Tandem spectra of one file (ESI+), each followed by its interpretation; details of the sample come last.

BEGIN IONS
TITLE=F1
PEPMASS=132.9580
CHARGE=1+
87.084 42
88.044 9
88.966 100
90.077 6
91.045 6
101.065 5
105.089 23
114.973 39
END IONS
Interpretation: Reads as inorganic or metal-containing ion. This scan alone may not settle the call. Elutes at 5.9 min.

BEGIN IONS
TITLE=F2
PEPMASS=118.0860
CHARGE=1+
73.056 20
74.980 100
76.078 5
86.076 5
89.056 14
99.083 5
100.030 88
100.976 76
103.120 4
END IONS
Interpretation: Tentative composition C5H12NO2+. Some main peaks are unassigned, so the spectrum may be mixed. Elutes at 5.9 min.

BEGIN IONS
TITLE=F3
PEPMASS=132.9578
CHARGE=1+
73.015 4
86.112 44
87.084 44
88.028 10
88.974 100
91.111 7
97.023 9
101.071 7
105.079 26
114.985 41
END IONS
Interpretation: Reads as inorganic or metal-containing ion. This scan alone may not settle the call. Elutes at 6.0 min.

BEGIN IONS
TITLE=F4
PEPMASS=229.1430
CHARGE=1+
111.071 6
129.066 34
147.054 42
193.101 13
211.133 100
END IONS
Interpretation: Tentative composition C12H21O4+. This scan alone may not settle the call. Elutes at 6.0 min.
Assigned peaks: m/z 211.133 C12H19O3+

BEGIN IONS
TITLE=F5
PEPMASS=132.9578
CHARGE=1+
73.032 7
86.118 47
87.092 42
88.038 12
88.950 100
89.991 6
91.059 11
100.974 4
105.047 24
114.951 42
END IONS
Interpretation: Reads as inorganic or metal-containing ion. This scan alone may not settle the call. Elutes at 5.9 min.

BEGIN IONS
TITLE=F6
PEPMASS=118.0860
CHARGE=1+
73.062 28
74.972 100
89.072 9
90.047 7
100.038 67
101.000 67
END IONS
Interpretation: Tentative composition C5H12NO2+. Some main peaks are unassigned, so the spectrum may be mixed. Elutes at 6.0 min.

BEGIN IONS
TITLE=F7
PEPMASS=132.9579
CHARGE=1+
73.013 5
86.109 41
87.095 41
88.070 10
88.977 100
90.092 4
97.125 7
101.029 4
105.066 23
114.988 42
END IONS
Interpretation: Reads as inorganic or metal-containing ion. This scan alone may not settle the call. Elutes at 6.0 min.

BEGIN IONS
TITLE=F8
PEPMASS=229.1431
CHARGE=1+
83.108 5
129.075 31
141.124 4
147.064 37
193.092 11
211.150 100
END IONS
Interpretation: Composition C12H21O4+; not identified further. This scan alone may not settle the call. Some main peaks are unassigned, so the spectrum may be mixed. Elutes at 5.9 min.

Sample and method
Sample origin: Homo sapiens
Instrument: LTQ Orbitrap Velos (Thermo Scientific)
Material: maternal plasma
Data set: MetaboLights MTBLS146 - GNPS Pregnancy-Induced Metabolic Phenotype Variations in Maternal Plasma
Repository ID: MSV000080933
